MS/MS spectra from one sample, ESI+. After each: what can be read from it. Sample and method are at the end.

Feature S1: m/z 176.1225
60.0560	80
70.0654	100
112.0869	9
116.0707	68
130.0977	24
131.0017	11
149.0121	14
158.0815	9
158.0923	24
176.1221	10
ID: [M+H]+ of C6H14N4O2; best candidate, uncertain: Arginine, NC(N)=NCCCC(N)C(=O)O. The selected precursor is its M+1 isotope peak. Estimated probability 0.55. Eluted at 17 s.

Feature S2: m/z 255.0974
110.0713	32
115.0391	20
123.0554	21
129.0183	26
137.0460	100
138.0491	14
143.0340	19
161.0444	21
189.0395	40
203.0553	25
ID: Ion formula C11H15N2O5+; adduct and structure open. This scan alone may not settle the call. Eluted at 19 s.

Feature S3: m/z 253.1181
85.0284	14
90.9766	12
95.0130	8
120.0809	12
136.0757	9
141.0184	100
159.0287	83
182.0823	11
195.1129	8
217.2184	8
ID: Tentative composition C12H17N2O4+. Estimated probability 0.89. Eluted at 29 s.
Annotated peaks: m/z 85.0284 C4H5O2+; m/z 95.0130 C5H3O2+; m/z 120.0809 C8H10N+; m/z 136.0757 C8H10NO+; m/z 141.0184 C6H5O4+; m/z 195.1129 C10H15N2O2+ loss of C2H2O2
Possible structures for C12H16N2O4 [M+H]+ (probability): CC(N)C(=O)NC(Cc1ccc(O)cc1)C(=O)O (16%); something else (84%)

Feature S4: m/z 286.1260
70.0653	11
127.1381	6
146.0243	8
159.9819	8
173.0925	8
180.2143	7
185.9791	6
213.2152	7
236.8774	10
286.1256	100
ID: Ion formula C11H21NNaO6+; adduct and structure open. This ion alone may not settle the call. Eluted at 47 s.

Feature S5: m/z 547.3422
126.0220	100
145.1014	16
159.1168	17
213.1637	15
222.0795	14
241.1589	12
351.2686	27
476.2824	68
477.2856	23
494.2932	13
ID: Ion C27H51N2O7S+, likely [M+NH4]+ of C27H47NO7S; structure open. Class: Steroids and steroid derivatives. Estimated probability 0.85. Eluted at 231 s.
Annotated peaks: m/z 126.0220 C2H8NO3S+; m/z 145.1014 C11H13+; m/z 159.1168 C12H15+; m/z 213.1637 C16H21+; m/z 222.0795 C8H16NO4S+; m/z 241.1589 C17H21O+; m/z 476.2824 C27H42NO4S+ loss of H9NO3; m/z 494.2932 C27H44NO5S+ loss of 2 H2O + NH3
Possible structures for C27H47NO7S [M+NH4]+ (probability): CC(CCCC(=O)NCCS(=O)(=O)O)C1CCC2C3C(O)CC4CC(O)CCC4(C)C3CC(O)C12C (in silico) (12%); something else (88%)

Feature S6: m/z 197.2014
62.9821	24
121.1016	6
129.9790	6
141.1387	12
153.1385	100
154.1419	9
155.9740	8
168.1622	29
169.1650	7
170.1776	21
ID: Neutral losses: C4H8 to 141.1387. By mass alone: 153.1385 C9H17N2+, 141.1387 C8H17N2+. Ranked ion formulas (unconfirmed): C12H25N2+, score 0.37. Eluted at 300 s.

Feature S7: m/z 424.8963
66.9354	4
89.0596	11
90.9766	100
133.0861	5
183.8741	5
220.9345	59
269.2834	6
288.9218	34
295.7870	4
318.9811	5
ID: By mass alone: 133.0861 C6H13O3+, 89.0596 C4H9O2+. Eluted at 322 s.

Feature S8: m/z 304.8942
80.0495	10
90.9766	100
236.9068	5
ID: Likely inorganic or metal-containing ion. Estimated probability 0.80. Eluted at 332 s.

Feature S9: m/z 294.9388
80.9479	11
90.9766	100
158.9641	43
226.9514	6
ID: Likely inorganic or metal-containing ion. Estimated probability 0.80. Eluted at 351 s.

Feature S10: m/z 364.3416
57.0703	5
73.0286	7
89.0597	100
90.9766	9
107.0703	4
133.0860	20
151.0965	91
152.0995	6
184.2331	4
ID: Tentatively 2-[2-(2-tetradecoxyethoxy)ethoxy]ethanol, CCCCCCCCCCCCCCOCCOCCOCCO or a related isomer (C20H42O4, [M+NH4]+). Class: Organooxygen compounds. Estimated probability 0.52. Eluted at 408 s.
Annotated peaks: m/z 57.0703 C4H9+; m/z 73.0286 C3H5O2+; m/z 107.0703 C4H11O3+; m/z 151.0965 C6H15O4+
Possible structures for C20H42O4 [M+NH4]+ (probability): 2-[2-(2-tetradecoxyethoxy)ethoxy]ethanol, CCCCCCCCCCCCCCOCCOCCOCCO (52%); 2-[2-(2-tetradecan-2-yloxyethoxy)ethoxy]ethanol, CCCCCCCCCCCCC(C)OCCOCCOCCO (5%); something else (43%)

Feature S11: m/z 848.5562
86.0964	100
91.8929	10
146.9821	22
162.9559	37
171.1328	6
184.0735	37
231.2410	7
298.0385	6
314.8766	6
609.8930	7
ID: A weak lead: PC 38:4, C46H84NO8P, [M+K]+. This ion alone may not settle the call. Estimated probability 0.57. Eluted at 408 s.
Annotated peaks: m/z 86.0964 C5H12N+; m/z 162.9559 C2H5KO4P+

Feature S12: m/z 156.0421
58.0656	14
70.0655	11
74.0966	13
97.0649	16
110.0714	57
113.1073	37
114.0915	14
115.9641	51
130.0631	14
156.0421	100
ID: Tentative composition C3H11NO4P+. This spectrum alone may not be enough to confirm it. Some main peaks are unassigned, so the spectrum may be mixed. Eluted at 497 s.

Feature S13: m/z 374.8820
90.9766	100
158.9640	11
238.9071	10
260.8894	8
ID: Likely inorganic or metal-containing ion. Estimated probability 0.80. Eluted at 499 s.

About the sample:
Organism: Mus sp.
Instrument: Q Exactive
Sample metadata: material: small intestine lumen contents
Study: Mice GI lumen contents
Accession: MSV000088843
